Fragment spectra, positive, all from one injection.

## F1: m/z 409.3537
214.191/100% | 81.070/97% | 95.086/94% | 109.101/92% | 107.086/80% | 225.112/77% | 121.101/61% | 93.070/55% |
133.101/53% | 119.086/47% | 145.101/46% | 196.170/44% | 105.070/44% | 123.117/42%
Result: By mass alone: 123.117 C9H15+, 119.086 C9H11+, 109.101 C8H13+, 107.086 C8H11+, 105.070 C8H9+, 95.086 C7H11+, 93.070 C7H9+, 81.070 C6H9+. Candidate ion formulas, none certain: C23H45N4O2+ (94% of fragment height). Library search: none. Elutes at 10.3 min.

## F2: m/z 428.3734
95.085/100% <C7H11+> | 375.326/95% <C25H43O2+> | 81.070/93% <C6H9+> | 97.065/93% <C6H9O+> | 109.101/78% <C8H13+> | 121.101/71% | 107.085/68% <C8H11+> | 233.190/65% <C16H25O+> |
295.263/64% <C19H35O2+> | 123.117/63% <C9H15+> | 143.107/57% <C8H15O2+> | 139.112/57% <C9H15O+> | 319.263/54% | 125.096/51% <C8H13O+>
Result: Tentative composition C25H50NO4+. Confidence 0.61. Elutes at 10.7 min.

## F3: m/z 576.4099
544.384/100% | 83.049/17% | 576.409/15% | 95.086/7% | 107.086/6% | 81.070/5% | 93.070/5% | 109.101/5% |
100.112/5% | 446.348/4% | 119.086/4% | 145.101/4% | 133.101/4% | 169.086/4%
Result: Neutral losses: CH4O to 544.384. Candidate ion formulas, none certain: C30H58NO9+ (100% of fragment height). If C30H58NO9+: peaks explained: 544.384 C29H54NO8+, 446.348 C24H48NO6+, 169.086 C9H13O3+, 119.086 C9H11+, 109.101 C8H13+, 107.086 C8H11+, 95.086 C7H11+, 93.070 C7H9+, 83.049 C5H7O+, 81.070 C6H9+. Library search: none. Elutes at 10.4 min.

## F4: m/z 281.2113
151.028/100% | 150.027/95% | 149.023/73% | 95.086/53% <C7H11+> | 81.070/43% <C6H9+> | 109.101/36% <C8H13+> | 219.174/35% <C15H23O+> | 107.086/30% <C8H11+> |
263.201/24% <C17H27O2+> | 121.101/24% | 93.070/23% <C7H9+> | 105.070/20% <C8H9+> | 123.117/19% <C9H15+> | 83.086/19% <C6H11+>
Result: Tentative composition C17H29O3+. Confidence 0.75. Elutes at 10.6 min.

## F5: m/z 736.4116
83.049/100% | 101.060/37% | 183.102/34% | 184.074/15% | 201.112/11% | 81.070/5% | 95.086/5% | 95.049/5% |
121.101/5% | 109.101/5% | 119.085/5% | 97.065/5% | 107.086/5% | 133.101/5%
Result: Candidate ion formulas, none certain: C35H62NO15+ (100% of fragment height). Top candidate: [M+NH4]+ of C35H58O15. If C35H62NO15+: main product ions: 201.112 C10H17O4+, 183.102 C10H15O3+, 119.085 C9H11+, 109.101 C8H13+, 107.086 C8H11+, 101.060 C5H9O2+, 97.065 C6H9O+, 95.086 C7H11+, 95.049 C6H7O+, 83.049 C5H7O+, 81.070 C6H9+. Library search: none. Elutes at 10.4 min.

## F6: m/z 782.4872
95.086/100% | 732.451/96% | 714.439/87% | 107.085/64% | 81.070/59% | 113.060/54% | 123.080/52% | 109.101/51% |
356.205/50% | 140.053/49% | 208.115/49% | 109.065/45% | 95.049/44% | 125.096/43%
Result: By mass alone: 125.096 C8H13O+, 113.060 C6H9O2+, 109.101 C8H13+, 109.065 C7H9O+, 107.085 C8H11+, 95.086 C7H11+, 95.049 C6H7O+, 81.070 C6H9+. No confident formula. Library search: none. Elutes at 10.7 min.

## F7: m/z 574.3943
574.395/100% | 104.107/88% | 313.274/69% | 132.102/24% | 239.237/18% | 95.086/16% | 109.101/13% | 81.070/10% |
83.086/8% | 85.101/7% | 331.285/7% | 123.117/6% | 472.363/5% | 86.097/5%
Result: Candidate ion formulas, none certain: C30H56NO9+ (100% of fragment height). If C30H56NO9+: fragments: 472.363 C26H50NO6+, 331.285 C19H39O4+, 313.274 C19H37O3+, 239.237 C16H31O+, 123.117 C9H15+, 109.101 C8H13+, 95.086 C7H11+, 85.101 C6H13+, 83.086 C6H11+, 81.070 C6H9+. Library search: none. Elutes at 10.5 min.

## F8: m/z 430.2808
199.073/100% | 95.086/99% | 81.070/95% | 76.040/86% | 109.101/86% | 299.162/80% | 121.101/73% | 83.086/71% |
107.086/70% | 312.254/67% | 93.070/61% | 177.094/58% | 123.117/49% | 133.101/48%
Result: By mass alone: 123.117 C9H15+, 109.101 C8H13+, 107.086 C8H11+, 95.086 C7H11+, 93.070 C7H9+, 83.086 C6H11+, 81.070 C6H9+, 76.040 C2H6NO2+. No confident formula. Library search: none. Elutes at 10.4 min.

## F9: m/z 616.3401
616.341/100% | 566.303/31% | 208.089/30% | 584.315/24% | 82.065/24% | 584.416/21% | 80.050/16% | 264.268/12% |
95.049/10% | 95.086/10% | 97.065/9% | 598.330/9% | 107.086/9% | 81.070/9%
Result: Neutral losses: H2O to 598.330, CH4O to 584.315. By mass alone: 107.086 C8H11+, 97.065 C6H9O+, 95.086 C7H11+, 95.049 C6H7O+, 82.065 C5H8N+, 81.070 C6H9+, 80.050 C5H6N+. Candidate ion formulas, none certain: C35H51ClNO6+ (90% of fragment height). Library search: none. Elutes at 10.5 min.

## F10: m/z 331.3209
83.086/100% <C6H11+> | 97.101/24% <C7H13+> | 81.070/22% <C6H9+> | 157.159/22% <C10H21O+> | 139.148/19% <C10H19+> | 95.086/18% <C7H11+> | 109.101/14% <C8H13+> | 107.086/11% <C8H11+> |
271.170/11% | 123.117/10% <C9H15+> | 121.101/10% | 119.086/9% | 93.070/9% <C7H9+> | 127.039/8%
Result: Tentative composition C20H43O3+. Confidence 0.69. Elutes at 10.4 min.
Structure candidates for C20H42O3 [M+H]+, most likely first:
  Phytantriol, CC(C)CCCC(C)CCCC(C)CCCC(C)(O)C(O)CO, p=46%
  other, p=54%

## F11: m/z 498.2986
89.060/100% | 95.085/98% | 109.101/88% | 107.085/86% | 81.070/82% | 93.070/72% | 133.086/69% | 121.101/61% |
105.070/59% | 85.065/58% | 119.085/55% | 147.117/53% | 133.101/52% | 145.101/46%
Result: Candidate ion formulas, none certain: C26H45NO6P+ (100% of fragment height). Top candidate: [M+H]+ of C26H44NO6P. If C26H45NO6P+: main product ions: 147.117 C11H15+, 119.085 C9H11+, 109.101 C8H13+, 107.085 C8H11+, 105.070 C8H9+, 95.085 C7H11+, 93.070 C7H9+, 85.065 C5H9O+, 81.070 C6H9+. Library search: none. Elutes at 10.6 min.

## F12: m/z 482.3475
95.086/100% <C7H11+> | 81.070/87% <C6H9+> | 107.085/81% <C8H11+> | 109.101/76% <C8H13+> | 89.060/67% | 93.070/65% <C7H9+> | 133.101/63% | 119.085/61% <C9H11+> |
447.306/58% | 105.070/57% <C8H9+> | 121.101/55% | 85.065/51% <C5H9O+> | 147.117/46% <C11H15+> | 159.117/46% <C12H15+>
Result: Ion C27H48NO6+, likely [M+NH4]+ of C27H44O6; structure open. A better scan would help confirm this. Confidence 0.84. Elutes at 10.7 min.

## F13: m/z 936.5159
83.049/100% <C5H7O+> | 183.102/43% <C10H15O3+> | 101.060/42% <C5H9O2+> | 97.065/13% <C6H9O+> | 159.116/13% <C12H15+> | 93.070/12% <C7H9+> | 157.101/12% <C12H13+> | 121.101/12% |
119.085/11% <C9H11+> | 81.070/11% <C6H9+> | 201.112/11% <C10H17O4+> | 105.070/10% <C8H9+> | 301.167/10% | 145.101/9%
Result: Tentative composition C45H78NO19+. Confidence 0.57. Elutes at 10.7 min.

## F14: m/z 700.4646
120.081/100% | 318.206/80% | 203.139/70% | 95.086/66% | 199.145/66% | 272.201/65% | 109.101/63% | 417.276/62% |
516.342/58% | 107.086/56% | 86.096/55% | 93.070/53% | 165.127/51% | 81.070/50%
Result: By mass alone: 165.127 C11H17O+, 120.081 C8H10N+, 109.101 C8H13+, 107.086 C8H11+, 95.086 C7H11+, 93.070 C7H9+, 86.096 C5H12N+, 81.070 C6H9+. Possible markers: 120.081 (phenylalanine immonium). No confident formula. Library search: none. Elutes at 10.5 min.

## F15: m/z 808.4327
83.049/100% <C5H7O+> | 101.060/28% <C5H9O2+> | 183.102/22% <C10H15O3+> | 169.086/21% <C9H13O3+> | 187.097/6% <C9H15O4+> | 201.112/5% <C10H17O4+> | 155.070/4% <C8H11O3+> | 287.148/3% |
269.138/3% | 184.073/3% | 87.044/3% | 283.152/2% | 95.086/2% | 107.085/2%
Result: Ion C38H66NO17+, likely [M+NH4]+ of C38H62O17; structure open. Confidence 0.77. Elutes at 10.3 min.

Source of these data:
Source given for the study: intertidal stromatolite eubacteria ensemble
Instrument: Q Exactive
This injection: site: S7; method: C18 reverse phase, positive ESI, Q Exactive; extract: methanol (100%); setting: stromatolite barrage pool; material: pool water (dissolved organic matter)
Study: South African (Nov 2018) stromatolites Dissolved Organic Matter analysis of Schoenmakerskop barrage pool
Accession: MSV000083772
